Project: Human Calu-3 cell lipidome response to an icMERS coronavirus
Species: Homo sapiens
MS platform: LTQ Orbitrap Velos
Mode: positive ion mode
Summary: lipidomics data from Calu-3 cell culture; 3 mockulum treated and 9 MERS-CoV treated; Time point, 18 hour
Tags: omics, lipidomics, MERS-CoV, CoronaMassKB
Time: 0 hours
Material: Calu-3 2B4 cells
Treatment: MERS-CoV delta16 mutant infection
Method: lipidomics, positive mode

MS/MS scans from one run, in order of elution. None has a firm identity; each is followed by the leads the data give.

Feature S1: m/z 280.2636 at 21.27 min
m/z 95.085: 15 "C7H11+" | 97.101: 10 "C7H13+" | 98.096: 12 "C6H12N+" | 109.101: 18 "C8H13+" | 114.092: 8 "C6H12NO+" | 116.053: 10 | 121.101: 7 "C9H13+" | 123.117: 10 "C9H15+" | 128.107: 8 "C7H14NO+" | 133.101: 7 "C10H13+" | 135.117: 7 "C10H15+" | 137.133: 6 "C10H17+" | 142.123: 7 "C8H16NO+" | 147.117: 7 "C11H15+" | 149.132: 12 "C11H17+" | 161.133: 7 | 163.148: 8 "C12H19+" | 165.164: 9 "C12H21+" | 170.154: 7 "C10H20NO+" | 172.115: 16 | 175.149: 6 | 179.179: 6 "C13H23+" | 184.170: 6 "C11H22NO+ (C7H12 lost)" | 204.087: 13 | 245.227: 52 "C18H29+ (H2O + NH3 lost)" | 263.237: 75 "C18H31O+ (NH3 lost)" | 265.020: 7 | 280.263: 100 "precursor"
Interpretation: Probably FA 18:2 amide, C18H33NO, as [M+H]+. (p = 0.82)

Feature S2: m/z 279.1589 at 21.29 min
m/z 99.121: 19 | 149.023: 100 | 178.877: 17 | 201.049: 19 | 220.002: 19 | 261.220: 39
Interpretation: Likely formula C16H22O4 ([M+H]+, ion C16H23O4+).

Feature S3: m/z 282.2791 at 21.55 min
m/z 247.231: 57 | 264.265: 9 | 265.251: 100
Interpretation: Ion formula probably C18H36NO+.

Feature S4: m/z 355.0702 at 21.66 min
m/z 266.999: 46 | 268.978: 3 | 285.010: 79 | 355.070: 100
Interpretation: Likely siloxane background ion. (p = 0.95)

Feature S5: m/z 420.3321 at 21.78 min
m/z 171.138: 61 "C10H19O2+" | 266.285: 100 "C18H36N+"
Interpretation: Ion formula probably C22H46NO6+. (p = 0.65)

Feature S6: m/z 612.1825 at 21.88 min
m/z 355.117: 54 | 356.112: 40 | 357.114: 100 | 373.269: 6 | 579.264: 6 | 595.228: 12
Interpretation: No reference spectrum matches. Formula candidates: C29H30N3O12+ (74% of fragment height).

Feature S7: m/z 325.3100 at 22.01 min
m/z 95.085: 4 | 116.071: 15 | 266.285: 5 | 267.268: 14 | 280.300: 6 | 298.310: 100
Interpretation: The ion is C21H41O2+. This scan alone may not settle the call. Some main peaks are unassigned, so the spectrum may be mixed.

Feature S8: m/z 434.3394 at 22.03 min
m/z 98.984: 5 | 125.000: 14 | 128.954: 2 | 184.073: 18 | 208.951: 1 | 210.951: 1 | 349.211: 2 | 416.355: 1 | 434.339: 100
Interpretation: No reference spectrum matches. Formula candidates: C23H49NO4P+ (45% of fragment height).

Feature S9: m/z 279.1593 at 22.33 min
m/z 95.085: 31 "C7H11+" | 109.102: 19 "C8H13+" | 114.078: 18 | 149.023: 100 "C8H5O3+" | 172.906: 17 | 209.153: 20 "C13H21O2+ (C3H2O2 lost)" | 261.223: 30 | 261.258: 23
Interpretation: Likely formula C16H22O4 ([M+H]+, ion C16H23O4+). Likely class: Benzene and substituted derivatives. This scan alone may not settle the call. (p = 0.88).
Ranked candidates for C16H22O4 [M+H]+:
- Dibutyl phthalate, CCCCOC(=O)c1ccccc1C(=O)OCCCC (0.27)
- Octyl hydrogen phthalate, CCCCCCCCOC(=O)c1ccccc1C(=O)O (0.03)
- not listed (0.70)

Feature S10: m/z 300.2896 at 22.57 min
m/z 95.085: 5 "C7H11+" | 97.101: 2 "C7H13+" | 109.101: 3 "C8H13+" | 123.117: 2 "C9H15+" | 239.237: 4 "C16H31O+ (C2H7NO lost)" | 254.284: 2 "C17H36N+ (CH2O2 lost)" | 270.279: 16 "C17H36NO+ (CH2O lost)" | 282.279: 28 "C18H36NO+ (H2O lost)" | 283.263: 36 "C18H35O2+ (NH3 lost)" | 300.290: 100 "precursor"
Interpretation: Likely Palmitoylethanolamide, CCCCCCCCCCCCCCCC(=O)NCCO or a close isomer (C18H37NO2, [M+H]+). Likely class: Organonitrogen compounds. (p = 0.72).
Ranked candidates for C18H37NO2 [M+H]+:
- Palmitoylethanolamide, CCCCCCCCCCCCCCCC(=O)NCCO (0.72)
- 2-aminoethyl hexadecanoate, CCCCCCCCCCCCCCCC(=O)OCCN (0.04)
- not listed (0.24)

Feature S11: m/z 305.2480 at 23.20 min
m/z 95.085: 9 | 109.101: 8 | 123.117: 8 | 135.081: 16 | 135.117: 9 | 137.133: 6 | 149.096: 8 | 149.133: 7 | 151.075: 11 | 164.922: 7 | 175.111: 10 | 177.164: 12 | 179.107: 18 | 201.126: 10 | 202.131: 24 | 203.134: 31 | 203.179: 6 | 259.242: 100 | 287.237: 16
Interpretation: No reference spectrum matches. No formula scored well. Neutral losses: H2O to 287.237, CH2O2 to 259.242. By mass alone: 149.133 C11H17+, 149.096 C10H13O+, 137.133 C10H17+, 135.117 C10H15+, 135.081 C9H11O+, 123.117 C9H15+, 109.101 C8H13+, 95.085 C7H11+.

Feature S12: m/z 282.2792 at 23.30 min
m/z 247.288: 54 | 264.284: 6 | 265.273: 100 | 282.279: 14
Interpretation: Ion formula probably C18H36NO+. Some main peaks are unassigned, so the spectrum may be mixed.

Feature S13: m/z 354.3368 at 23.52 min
m/z 95.085: 6 "C7H11+" | 97.101: 10 "C7H13+" | 103.075: 22 "C5H11O2+" | 109.101: 5 "C8H13+" | 111.117: 6 "C8H15+" | 123.117: 4 "C9H15+" | 137.133: 4 "C10H17+" | 155.143: 4 "C10H19O+" | 267.000: 10 | 285.010: 19 | 301.289: 4 "C22H37+ (2 H2O + NH3 lost)" | 309.319: 5 | 312.326: 4 "C20H42NO+ (C2H2O lost)" | 319.300: 6 "C22H39O+ (H2O + NH3 lost)" | 326.342: 79 "C21H44NO+ (CO lost)" | 337.309: 6 "C22H41O2+ (NH3 lost)" | 354.335: 100 "precursor"
Interpretation: Likely formula C22H43NO2 ([M+H]+, ion C22H44NO2+). (p = 0.72)

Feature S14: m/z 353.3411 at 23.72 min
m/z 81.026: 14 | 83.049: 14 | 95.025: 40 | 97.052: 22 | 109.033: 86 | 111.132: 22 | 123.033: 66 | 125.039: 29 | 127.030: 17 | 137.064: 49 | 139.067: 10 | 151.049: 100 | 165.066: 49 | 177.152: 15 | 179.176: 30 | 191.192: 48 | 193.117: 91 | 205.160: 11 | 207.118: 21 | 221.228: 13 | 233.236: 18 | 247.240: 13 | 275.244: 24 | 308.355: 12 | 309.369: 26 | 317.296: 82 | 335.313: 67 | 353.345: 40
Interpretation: The ion is C23H45O2+. This scan alone may not settle the call. Some main peaks are unassigned, so the spectrum may be mixed.

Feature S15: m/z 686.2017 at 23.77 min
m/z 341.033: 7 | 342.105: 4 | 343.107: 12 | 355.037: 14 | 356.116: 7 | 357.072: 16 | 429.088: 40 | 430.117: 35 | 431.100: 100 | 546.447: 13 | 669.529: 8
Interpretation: Likely siloxane background ion. This scan alone may not settle the call. (p = 0.93)

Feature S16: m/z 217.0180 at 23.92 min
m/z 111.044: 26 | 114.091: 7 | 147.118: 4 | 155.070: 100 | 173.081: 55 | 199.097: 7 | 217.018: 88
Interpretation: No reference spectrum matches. No formula scored well. By mass alone: 111.044 C6H7O2+.

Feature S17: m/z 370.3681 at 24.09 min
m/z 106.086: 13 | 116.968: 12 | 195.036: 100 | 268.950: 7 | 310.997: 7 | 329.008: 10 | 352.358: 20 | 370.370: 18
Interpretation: The ion is C23H48NO2+. This scan alone may not settle the call. Some main peaks are unassigned, so the spectrum may be mixed.

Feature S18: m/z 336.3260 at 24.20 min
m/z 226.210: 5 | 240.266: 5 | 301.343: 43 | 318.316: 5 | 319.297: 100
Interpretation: The ion is C22H42NO+. This scan alone may not settle the call.

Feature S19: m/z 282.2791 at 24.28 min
m/z 95.085: 8 "C7H11+" | 97.101: 12 "C7H13+" | 100.076: 6 "C5H10NO+" | 109.101: 6 "C8H13+" | 111.080: 4 "C7H11O+" | 111.117: 9 "C8H15+" | 114.091: 9 "C6H12NO+" | 121.101: 6 "C9H13+" | 123.117: 5 "C9H15+" | 125.096: 4 "C8H13O+" | 128.107: 8 "C7H14NO+" | 135.117: 9 "C10H15+" | 139.112: 4 "C9H15O+" | 142.123: 6 "C8H16NO+" | 149.133: 9 "C11H17+" | 153.127: 3 "C10H17O+" | 156.138: 5 "C9H18NO+" | 163.148: 7 | 170.154: 4 "C10H20NO+" | 177.164: 5 | 184.170: 3 "C11H22NO+ (C7H14 lost)" | 191.180: 3 | 198.185: 3 "C12H24NO+ (C6H12 lost)" | 212.201: 4 "C13H26NO+ (C5H10 lost)" | 226.217: 3 "C14H28NO+ (C4H8 lost)" | 247.242: 34 "C18H31+ (H2O + NH3 lost)" | 265.253: 29 "C18H33O+ (NH3 lost)" | 282.279: 100 "precursor"
Interpretation: A weak lead: FA 18:1 amide, C18H35NO, [M+H]+. (p = 0.61)
